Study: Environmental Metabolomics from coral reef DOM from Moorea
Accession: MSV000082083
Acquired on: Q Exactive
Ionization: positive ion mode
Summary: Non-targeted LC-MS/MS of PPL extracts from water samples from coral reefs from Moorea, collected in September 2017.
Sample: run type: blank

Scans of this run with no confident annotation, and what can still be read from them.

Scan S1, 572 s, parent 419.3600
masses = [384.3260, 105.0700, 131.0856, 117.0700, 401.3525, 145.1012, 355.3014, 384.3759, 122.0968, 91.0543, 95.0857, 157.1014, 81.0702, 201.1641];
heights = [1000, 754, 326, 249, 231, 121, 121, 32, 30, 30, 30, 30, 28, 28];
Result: Unknown.

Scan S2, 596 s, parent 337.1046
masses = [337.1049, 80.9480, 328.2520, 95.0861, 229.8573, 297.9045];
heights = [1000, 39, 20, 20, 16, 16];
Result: Ion formula C18H18NaO5+; adduct and structure open. Another ion of the same compound would help confirm this.

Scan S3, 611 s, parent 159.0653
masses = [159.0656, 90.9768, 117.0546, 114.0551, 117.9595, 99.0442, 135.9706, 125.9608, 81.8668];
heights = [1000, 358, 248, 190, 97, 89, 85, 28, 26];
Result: Ion formula probably C7H11O4+.

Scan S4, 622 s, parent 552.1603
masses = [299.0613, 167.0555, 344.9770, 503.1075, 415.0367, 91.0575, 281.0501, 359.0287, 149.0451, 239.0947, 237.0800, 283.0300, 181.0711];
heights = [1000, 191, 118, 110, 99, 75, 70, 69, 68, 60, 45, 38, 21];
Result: Reads as siloxane background ion.

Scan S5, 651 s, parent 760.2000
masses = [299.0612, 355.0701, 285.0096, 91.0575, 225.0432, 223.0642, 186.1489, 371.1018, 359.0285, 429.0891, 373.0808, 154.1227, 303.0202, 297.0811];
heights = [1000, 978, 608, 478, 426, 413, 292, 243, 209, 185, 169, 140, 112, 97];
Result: Reads as siloxane background ion.

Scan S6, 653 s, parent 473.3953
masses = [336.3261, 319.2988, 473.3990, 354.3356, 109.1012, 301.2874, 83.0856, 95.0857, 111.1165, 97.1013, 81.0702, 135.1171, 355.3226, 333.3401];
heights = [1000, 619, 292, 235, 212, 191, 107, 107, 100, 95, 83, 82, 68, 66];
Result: Candidate ion formulas, none certain: C26H53N2O5+ (score 0.32, explains 75%).

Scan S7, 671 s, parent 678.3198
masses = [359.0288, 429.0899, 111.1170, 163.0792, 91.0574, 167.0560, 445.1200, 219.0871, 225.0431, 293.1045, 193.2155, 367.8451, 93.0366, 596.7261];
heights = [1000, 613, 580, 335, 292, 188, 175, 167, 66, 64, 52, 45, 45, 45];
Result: Reads as siloxane background ion.
